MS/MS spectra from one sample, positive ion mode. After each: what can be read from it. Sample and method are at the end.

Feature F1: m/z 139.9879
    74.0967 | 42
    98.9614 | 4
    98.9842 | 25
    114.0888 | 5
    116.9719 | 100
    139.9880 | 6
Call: Reads as inorganic or metal-containing ion. (p = 0.80). Elutes at 6.3 min.

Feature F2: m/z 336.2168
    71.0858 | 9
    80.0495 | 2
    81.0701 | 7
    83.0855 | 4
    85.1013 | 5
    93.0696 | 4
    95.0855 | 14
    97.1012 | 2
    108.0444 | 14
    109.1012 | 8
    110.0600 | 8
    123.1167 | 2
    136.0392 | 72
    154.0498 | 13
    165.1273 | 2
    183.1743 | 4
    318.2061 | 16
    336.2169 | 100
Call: [M+H]+ of C19H29NO4; a weak lead is 5-(dodecanoylamino)-2-hydroxybenzoic acid, CCCCCCCCCCCC(=O)Nc1ccc(O)c(C(=O)O)c1 or something close to it. Class: Benzene and substituted derivatives. (p = 0.52). Elutes at 6.2 min.
Peak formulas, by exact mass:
- m/z 336.2169 C19H30NO4+ (precursor)
- m/z 318.2061 C19H28NO3+ loss of H2O
- m/z 183.1743 C12H23O+
- m/z 154.0498 C7H8NO3+
- m/z 136.0392 C7H6NO2+
- m/z 110.0600 C6H8NO+
- m/z 109.1012 C8H13+
- m/z 108.0444 C6H6NO+
- m/z 95.0855 C7H11+
- m/z 93.0696 C7H9+
- m/z 85.1013 C6H13+
- m/z 83.0855 C6H11+
- m/z 81.0701 C6H9+
- m/z 71.0858 C5H11+
Possible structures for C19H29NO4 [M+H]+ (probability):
- 5-(dodecanoylamino)-2-hydroxybenzoic acid, CCCCCCCCCCCC(=O)Nc1ccc(O)c(C(=O)O)c1 (46%)
- other (54%)

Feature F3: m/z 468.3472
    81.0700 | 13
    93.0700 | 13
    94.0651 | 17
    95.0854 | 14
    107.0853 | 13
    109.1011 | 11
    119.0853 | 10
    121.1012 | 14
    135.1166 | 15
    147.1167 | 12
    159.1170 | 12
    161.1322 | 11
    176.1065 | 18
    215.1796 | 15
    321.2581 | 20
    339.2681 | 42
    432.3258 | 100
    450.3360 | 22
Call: [M+H]+ of C30H45NO3; a weak lead is CC(CCC(=O)Nc1ccccc1)C1CCC2C3CCC4CC(O)CCC4(C)C3CC(O)C12C or something close to it. Class: Steroids and steroid derivatives. (p = 0.52). Elutes at 6.2 min.
Peak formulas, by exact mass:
- m/z 450.3360 C30H44NO2+ loss of H2O
- m/z 432.3258 C30H42NO+ loss of 2 H2O
- m/z 339.2681 C24H35O+
- m/z 321.2581 C24H33+
- m/z 215.1796 C16H23+
- m/z 176.1065 C11H14NO+
- m/z 161.1322 C12H17+
- m/z 159.1170 C12H15+
- m/z 119.0853 C9H11+
- m/z 109.1011 C8H13+
- m/z 107.0853 C8H11+
- m/z 95.0854 C7H11+
- m/z 94.0651 C6H8N+
- m/z 93.0700 C7H9+
- m/z 81.0700 C6H9+
Possible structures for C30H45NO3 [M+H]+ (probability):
- CC(CCC(=O)Nc1ccccc1)C1CCC2C3CCC4CC(O)CCC4(C)C3CC(O)C12C (46%)
- other (54%)

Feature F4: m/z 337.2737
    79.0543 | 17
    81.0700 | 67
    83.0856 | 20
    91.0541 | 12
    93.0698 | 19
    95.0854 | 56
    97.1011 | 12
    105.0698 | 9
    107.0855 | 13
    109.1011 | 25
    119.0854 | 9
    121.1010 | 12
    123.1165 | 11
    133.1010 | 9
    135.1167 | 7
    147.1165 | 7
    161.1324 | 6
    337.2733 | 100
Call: Ion C21H37O3+, likely [M+H-H2O]+ of C21H38O4; structure open. (p = 0.88). Elutes at 6.4 min.
Peak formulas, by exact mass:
- m/z 337.2733 C21H37O3+ (precursor)
- m/z 161.1324 C12H17+
- m/z 119.0854 C9H11+
- m/z 109.1011 C8H13+
- m/z 107.0855 C8H11+
- m/z 105.0698 C8H9+
- m/z 97.1011 C7H13+
- m/z 95.0854 C7H11+
- m/z 93.0698 C7H9+
- m/z 91.0541 C7H7+
- m/z 83.0856 C6H11+
- m/z 81.0700 C6H9+
- m/z 79.0543 C6H7+

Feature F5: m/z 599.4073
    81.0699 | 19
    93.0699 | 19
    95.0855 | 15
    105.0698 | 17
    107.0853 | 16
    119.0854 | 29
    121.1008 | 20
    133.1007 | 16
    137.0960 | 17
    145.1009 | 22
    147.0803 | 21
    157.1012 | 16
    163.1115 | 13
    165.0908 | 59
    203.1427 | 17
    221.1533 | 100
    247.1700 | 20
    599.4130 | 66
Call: Fragments with one fitting formula: 163.1115 C11H15O+, 157.1012 C12H13+, 145.1009 C11H13+, 137.0960 C9H13O+, 119.0854 C9H11+, 107.0853 C8H11+, 105.0698 C8H9+, 95.0855 C7H11+, 93.0699 C7H9+, 81.0699 C6H9+. Candidate ion formulas, none certain: C40H55O4+ (95% of fragment height). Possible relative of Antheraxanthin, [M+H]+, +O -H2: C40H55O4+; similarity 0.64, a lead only. Elutes at 6.4 min.

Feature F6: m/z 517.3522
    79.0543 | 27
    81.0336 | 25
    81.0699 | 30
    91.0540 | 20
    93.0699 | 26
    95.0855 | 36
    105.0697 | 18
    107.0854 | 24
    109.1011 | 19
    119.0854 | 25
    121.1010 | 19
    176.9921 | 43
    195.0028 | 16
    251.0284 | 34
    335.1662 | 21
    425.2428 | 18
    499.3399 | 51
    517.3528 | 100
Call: Best ion formula, uncertain: C31H49O6+. Elutes at 6.1 min.
Peak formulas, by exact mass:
- m/z 517.3528 C31H49O6+ (precursor)
- m/z 499.3399 C31H47O5+ loss of H2O
- m/z 119.0854 C9H11+
- m/z 109.1011 C8H13+
- m/z 107.0854 C8H11+
- m/z 105.0697 C8H9+
- m/z 95.0855 C7H11+
- m/z 93.0699 C7H9+
- m/z 91.0540 C7H7+
- m/z 81.0699 C6H9+
- m/z 81.0336 C5H5O+
- m/z 79.0543 C6H7+

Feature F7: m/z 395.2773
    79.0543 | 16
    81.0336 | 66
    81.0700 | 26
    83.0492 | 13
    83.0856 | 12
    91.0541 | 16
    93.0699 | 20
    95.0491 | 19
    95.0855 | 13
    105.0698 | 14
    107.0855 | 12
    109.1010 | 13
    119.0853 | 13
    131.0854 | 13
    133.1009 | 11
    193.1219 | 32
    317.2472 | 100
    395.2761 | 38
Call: Best ion formula, uncertain: C23H39O5+. Another ion of the same compound would help confirm this. (p = 0.58). Elutes at 6.2 min.
Peak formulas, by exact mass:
- m/z 395.2761 C23H39O5+ (precursor)
- m/z 317.2472 C21H33O2+ loss of C2H6O3
- m/z 193.1219 C12H17O2+
- m/z 131.0854 C10H11+
- m/z 119.0853 C9H11+
- m/z 109.1010 C8H13+
- m/z 107.0855 C8H11+
- m/z 105.0698 C8H9+
- m/z 95.0855 C7H11+
- m/z 95.0491 C6H7O+
- m/z 93.0699 C7H9+
- m/z 91.0541 C7H7+
- m/z 83.0856 C6H11+
- m/z 83.0492 C5H7O+
- m/z 81.0700 C6H9+
- m/z 81.0336 C5H5O+
- m/z 79.0543 C6H7+

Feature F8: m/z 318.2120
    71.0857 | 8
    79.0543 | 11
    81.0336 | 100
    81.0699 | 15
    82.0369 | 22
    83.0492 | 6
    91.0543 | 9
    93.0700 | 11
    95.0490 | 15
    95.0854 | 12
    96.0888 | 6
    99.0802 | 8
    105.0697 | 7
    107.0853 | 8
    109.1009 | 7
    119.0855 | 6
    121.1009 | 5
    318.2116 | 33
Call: Ion C18H30NaO3+, likely [M+Na]+ of C18H30O3; structure open. The selected precursor is its M+1 isotope peak. (p = 0.77). Elutes at 6.1 min.

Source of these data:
Listed for the study as a whole: Homo sapiens, Solanum lycopersicum
Acquired on: Q Exactive
Preparation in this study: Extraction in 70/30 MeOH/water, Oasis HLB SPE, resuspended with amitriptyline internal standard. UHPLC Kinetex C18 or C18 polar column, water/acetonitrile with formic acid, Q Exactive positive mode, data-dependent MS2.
Group: mixture percent fecal 1_fecal 2_tomato_serum: 25_0_75_0
Material: mixture of extracts
Extract: 70/30 methanol/water, SPE
Method: C18-RTshift chromatography, positive mode, Q Exactive
Data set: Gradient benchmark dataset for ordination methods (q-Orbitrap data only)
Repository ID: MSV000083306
